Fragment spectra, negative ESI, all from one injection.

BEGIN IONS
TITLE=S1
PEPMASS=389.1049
119.049 25 C8H7O-
135.032 25 C5H11S2-
145.030 25 C9H5O2-
163.044 25 C6H11O3S-
181.051 50 C9H9O4-
189.030 25 C9H5N2O3-
189.044 25
206.036 25
207.050 50
209.052 50
265.049 50 C8H13N2O6S-
266.054 50 C9H16NO4S2-
343.099 25 C11H23N2O6S2- loss of CH2O2
370.074 25
370.090 50
370.106 75
370.972 25
370.988 25
371.088 50
373.094 100
374.096 25
END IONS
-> Best ion formula, uncertain: C12H25N2O8S2-. This ion alone may not settle the call. (p = 0.65) The spectrum may be mixed. Eluted at 217 s.

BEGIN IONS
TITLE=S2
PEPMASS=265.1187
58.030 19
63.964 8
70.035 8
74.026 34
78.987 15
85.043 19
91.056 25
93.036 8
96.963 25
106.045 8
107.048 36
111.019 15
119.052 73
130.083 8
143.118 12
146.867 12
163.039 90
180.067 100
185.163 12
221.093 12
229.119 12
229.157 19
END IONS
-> Tentative formulas, best first: C13H17N2O4-, score 0.63. The first would be C13H18N2O4 as [M-H]-. Assuming C13H17N2O4-: assigned ions: 221.093 C11H13N2O3-, 180.067 C9H10NO3-, 163.039 C9H7O3-, 119.052 C8H7O-, 111.019 C4H3N2O2-, 107.048 C7H7O-, 91.056 C7H7-, 74.026 C2H4NO2-, 58.030 C2H4NO-. Eluted at 220 s.

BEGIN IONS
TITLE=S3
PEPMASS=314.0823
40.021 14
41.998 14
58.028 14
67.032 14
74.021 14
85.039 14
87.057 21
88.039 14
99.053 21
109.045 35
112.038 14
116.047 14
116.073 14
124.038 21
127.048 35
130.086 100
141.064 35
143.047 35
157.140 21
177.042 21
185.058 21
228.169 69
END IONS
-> Small ions: 116.073 C5H10NO2-, 88.039 C3H6NO2-, 87.057 C3H7N2O-, 85.039 C3H5N2O-, 67.032 C3H3N2-, 58.028 C2H4NO-. Eluted at 221 s.

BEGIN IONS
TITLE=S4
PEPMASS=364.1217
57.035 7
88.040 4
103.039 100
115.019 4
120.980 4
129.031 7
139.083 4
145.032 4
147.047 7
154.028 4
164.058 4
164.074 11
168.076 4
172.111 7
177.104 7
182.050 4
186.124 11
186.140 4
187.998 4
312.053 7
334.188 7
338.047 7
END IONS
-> Small ions: 103.039 C4H7O3-, 57.035 C3H5O-. Eluted at 222 s.

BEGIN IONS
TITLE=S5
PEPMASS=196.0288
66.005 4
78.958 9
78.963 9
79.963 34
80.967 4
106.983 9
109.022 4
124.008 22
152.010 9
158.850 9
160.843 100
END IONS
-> The ion is C5H10NO5S-. A better scan would help confirm this. Some main peaks are unassigned, so the spectrum may be mixed. Eluted at 222 s.

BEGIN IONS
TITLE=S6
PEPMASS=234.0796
41.998 4
74.022 4
84.043 4
103.025 10
105.001 6 C3H5O2S-
105.037 100 C4H9OS-
124.005 4
134.059 6
END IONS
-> Likely formula C9H17NO4S ([M-H]-, ion C9H16NO4S-). Class: Carboxylic acids and derivatives. A better scan would help confirm this. (p = 0.93). Eluted at 222 s.
Candidates for C9H17NO4S [M-H]-, with the chance of each: 2-acetamido-3-(4-hydroxybutan-2-ylsulfanyl)propanoic acid, CC(=O)NC(CSC(C)CCO)C(=O)O (0.13); 2-acetamido-3-(3-hydroxybutylsulfanyl)propanoic acid, CC(=O)NC(CSCCC(C)O)C(=O)O (0.07); not listed (0.80)

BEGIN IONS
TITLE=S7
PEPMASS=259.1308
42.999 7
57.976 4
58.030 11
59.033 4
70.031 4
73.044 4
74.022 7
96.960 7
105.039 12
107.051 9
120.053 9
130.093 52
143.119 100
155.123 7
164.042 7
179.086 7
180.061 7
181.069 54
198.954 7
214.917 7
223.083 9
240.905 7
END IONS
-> Best ion formula, uncertain: C11H19N2O5-. This ion alone may not settle the call. Some main peaks are unassigned, so the spectrum may be mixed. Eluted at 222 s.

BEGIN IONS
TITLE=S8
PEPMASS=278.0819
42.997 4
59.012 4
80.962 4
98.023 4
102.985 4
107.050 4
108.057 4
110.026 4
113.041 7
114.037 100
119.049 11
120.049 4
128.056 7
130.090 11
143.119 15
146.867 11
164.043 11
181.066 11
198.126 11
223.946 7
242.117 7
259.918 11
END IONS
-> Losses from the precursor: SO3 to 198.126. Tentative formulas, best first: C9H16N3O5S-, score 0.14. Eluted at 222 s.

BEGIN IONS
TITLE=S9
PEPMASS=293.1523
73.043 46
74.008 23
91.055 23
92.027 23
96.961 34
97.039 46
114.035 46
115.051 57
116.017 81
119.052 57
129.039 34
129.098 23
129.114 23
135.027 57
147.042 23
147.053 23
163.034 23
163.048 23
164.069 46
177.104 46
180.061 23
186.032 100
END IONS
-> The ion is C15H21N2O4-. A better scan would help confirm this. Some main peaks are unassigned, so the spectrum may be mixed. The spectrum may be mixed. Eluted at 222 s.

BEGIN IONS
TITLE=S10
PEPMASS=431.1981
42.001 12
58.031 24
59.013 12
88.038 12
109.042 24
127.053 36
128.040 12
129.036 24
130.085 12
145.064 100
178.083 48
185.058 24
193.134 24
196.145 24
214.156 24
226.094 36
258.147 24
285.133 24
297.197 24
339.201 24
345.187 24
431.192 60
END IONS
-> Small ions: 59.013 C2H3O2-, 58.031 C2H4NO-. Eluted at 222 s.

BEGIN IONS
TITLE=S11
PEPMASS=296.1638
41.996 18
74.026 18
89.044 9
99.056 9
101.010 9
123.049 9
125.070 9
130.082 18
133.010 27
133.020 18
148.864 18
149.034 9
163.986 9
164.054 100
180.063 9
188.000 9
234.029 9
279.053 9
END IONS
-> Small ions: 74.026 C2H4NO2-. Possible markers: 74.026 (glycinate). Eluted at 223 s.

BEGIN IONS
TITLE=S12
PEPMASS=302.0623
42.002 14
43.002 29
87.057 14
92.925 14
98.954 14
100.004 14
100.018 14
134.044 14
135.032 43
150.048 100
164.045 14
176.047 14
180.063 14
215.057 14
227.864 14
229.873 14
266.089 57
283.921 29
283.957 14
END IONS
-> Small ions: 100.004 C3H2NO3-, 87.057 C3H7N2O-. Eluted at 223 s.

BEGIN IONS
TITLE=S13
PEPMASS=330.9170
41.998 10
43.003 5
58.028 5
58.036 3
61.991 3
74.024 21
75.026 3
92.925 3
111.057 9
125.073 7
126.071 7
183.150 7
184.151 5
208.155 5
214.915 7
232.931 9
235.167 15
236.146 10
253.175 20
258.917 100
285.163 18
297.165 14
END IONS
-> Reads as inorganic or metal-containing ion. A better scan would help confirm this. (p = 0.74). Eluted at 223 s.

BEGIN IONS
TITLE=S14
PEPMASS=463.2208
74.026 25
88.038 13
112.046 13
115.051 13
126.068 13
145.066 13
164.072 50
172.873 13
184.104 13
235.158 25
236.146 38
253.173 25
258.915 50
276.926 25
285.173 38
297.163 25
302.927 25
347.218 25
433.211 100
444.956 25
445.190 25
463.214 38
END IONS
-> Losses from the precursor: CH2O to 433.211. Small ions: 74.026 C2H4NO2-. Possible markers: 74.026 (glycinate). Eluted at 223 s.

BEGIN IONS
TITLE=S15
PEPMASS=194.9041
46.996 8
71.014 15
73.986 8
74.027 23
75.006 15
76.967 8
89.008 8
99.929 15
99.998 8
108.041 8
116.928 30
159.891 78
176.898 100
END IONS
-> Reads as inorganic or metal-containing ion. (p = 0.80) The spectrum may be mixed. Eluted at 223 s.

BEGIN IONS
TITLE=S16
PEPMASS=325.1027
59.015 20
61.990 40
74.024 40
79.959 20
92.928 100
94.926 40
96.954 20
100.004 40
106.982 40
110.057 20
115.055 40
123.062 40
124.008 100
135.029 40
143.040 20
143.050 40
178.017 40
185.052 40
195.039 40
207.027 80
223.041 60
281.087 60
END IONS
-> Small ions: 100.004 C3H2NO3-, 74.024 C2H4NO2-, 59.015 C2H3O2-. Possible markers: 74.024 (glycinate). The spectrum may be mixed. Eluted at 223 s.

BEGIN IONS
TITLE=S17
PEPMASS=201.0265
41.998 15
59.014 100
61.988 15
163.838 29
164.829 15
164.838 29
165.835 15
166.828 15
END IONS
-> Small ions: 59.014 C2H3O2-. Tentative formulas, best first: C5H5N4O5-, score 0.41. Eluted at 225 s.

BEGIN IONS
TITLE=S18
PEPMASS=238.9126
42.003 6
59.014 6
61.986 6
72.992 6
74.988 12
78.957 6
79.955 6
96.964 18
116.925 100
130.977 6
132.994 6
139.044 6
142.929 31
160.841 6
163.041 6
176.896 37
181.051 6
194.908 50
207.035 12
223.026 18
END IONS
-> Unassigned. Eluted at 225 s.

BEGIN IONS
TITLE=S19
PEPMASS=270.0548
42.000 50 CNO-
61.988 25
74.024 50 C2H4NO2-
92.928 50
94.923 25
95.026 25 C3H8ClO-
96.045 25 C5H6NO-
100.004 75 C3H2NO3-
123.060 100
136.030 25
141.101 25
186.059 25 C8H12NO2S- loss of CH5ClO2
197.125 25
END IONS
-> Best ion formula, uncertain: C9H17ClNO4S-. This ion alone may not settle the call. (p = 0.68). Eluted at 225 s.

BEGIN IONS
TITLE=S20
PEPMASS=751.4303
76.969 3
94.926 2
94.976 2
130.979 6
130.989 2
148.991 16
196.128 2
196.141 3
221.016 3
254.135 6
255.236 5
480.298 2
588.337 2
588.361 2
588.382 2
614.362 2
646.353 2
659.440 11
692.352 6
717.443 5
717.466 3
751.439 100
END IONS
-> Losses from the precursor: H2S to 717.443, C3H9N to 692.352. Eluted at 228 s.

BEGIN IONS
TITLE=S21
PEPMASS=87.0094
41.003 100 C2HO- loss of CH2O2
43.017 67
END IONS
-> The ion is C3H3O3-. (p = 1.00). Eluted at 229 s.

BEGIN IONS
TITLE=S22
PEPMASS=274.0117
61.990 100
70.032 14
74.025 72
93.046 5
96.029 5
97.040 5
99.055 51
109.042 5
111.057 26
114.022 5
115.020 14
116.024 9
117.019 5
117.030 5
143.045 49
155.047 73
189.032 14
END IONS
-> Small ions: 143.045 C5H7N2O3-, 111.057 C5H7N2O-, 74.025 C2H4NO2-. Possible markers: 74.025 (glycinate). Eluted at 230 s.

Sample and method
Sample origin: Homo sapiens
Instrument: ABI Sciex 6600 TripleTOF
Strain: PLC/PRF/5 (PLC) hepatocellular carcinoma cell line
Material: Cultured cells
Genotype: circLARP2 knockout
This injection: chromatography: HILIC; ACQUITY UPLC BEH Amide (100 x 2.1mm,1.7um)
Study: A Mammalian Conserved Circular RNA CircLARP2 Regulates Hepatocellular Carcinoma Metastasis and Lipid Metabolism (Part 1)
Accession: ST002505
